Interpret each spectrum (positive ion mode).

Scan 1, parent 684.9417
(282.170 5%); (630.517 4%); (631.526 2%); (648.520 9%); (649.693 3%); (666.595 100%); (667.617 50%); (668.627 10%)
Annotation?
Reads as inorganic or metal-containing ion. Eluted at 17.2 min.

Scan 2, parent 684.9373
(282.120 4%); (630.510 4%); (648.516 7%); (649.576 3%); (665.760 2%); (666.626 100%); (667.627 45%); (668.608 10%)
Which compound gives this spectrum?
Reads as inorganic or metal-containing ion. Eluted at 17.4 min.

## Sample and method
Organism: Fungi
Instrument: amaZon X
Preparation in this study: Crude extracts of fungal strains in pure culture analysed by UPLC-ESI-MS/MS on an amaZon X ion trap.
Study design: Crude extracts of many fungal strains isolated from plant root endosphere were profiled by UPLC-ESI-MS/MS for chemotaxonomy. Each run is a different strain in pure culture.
This injection: method: UPLC-ESI-MS/MS, amaZon X; material: crude extract of pure fungal culture; setting: root endosphere isolate
Title: Metabolomics-based chemotaxonomy of root endophytic fungi - UPLC-ESI-MS/MS dataset
